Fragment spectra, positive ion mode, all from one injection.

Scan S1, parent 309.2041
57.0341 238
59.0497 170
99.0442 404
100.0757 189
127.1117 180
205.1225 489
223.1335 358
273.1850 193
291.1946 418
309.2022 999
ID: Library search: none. No formula scored well. Precursor loses H2O to 291.1946. Small ions: 59.0497 C3H7O+, 57.0341 C3H5O+. RT 3.7 min.

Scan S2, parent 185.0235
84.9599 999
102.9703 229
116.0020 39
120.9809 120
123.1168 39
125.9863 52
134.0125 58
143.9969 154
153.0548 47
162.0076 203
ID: Reads as calcium adduct ion (CaC5H9N2O3+). Estimated probability 0.93. RT 3.7 min.

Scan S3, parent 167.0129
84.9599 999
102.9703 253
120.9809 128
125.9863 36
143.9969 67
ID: Likely inorganic or metal-containing ion. Estimated probability 0.80. RT 3.9 min.

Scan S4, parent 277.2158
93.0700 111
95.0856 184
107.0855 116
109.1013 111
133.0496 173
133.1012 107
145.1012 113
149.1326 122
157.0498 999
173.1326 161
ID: Likely formula C18H28O2 ([M+H]+, ion C18H29O2+). RT 3.5 min.

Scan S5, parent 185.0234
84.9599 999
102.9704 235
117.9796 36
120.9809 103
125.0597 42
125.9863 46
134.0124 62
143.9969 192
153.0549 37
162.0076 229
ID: Reads as calcium adduct ion (CaC5H9N2O3+). Estimated probability 0.93. RT 3.8 min.

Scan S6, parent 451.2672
59.0498 55 C3H7O+
89.0598 161
133.0865 71
191.1056 48
225.1114 47 C12H17O4+
251.1270 25 C14H19O4+
335.1825 117
393.2282 66 C22H33O6+
433.2610 41 C25H37O6+
451.2694 999 C25H39O7+ precursor
ID: Best ion formula, uncertain: C25H39O7+. A better scan would help confirm this. Estimated probability 0.64. RT 3.4 min.

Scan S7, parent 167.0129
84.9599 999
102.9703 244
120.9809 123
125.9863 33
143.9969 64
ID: Likely inorganic or metal-containing ion. Estimated probability 0.80. RT 3.7 min.

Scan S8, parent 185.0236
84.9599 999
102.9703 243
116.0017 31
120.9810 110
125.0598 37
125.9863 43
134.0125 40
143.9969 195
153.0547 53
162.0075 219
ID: Reads as calcium adduct ion (CaC5H9N2O3+). Estimated probability 0.93. RT 3.5 min.

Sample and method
Sample origin: Homo sapiens
Acquired on: Q Exactive
Study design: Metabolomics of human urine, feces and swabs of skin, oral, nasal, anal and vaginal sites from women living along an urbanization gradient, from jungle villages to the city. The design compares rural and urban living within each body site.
Clinical group: healthy
Material: vagina
Method: C18 positive ESI, Q Exactive
Extract: ethanol-water (9:1)
Project: Amerindians UrbanizationGradient
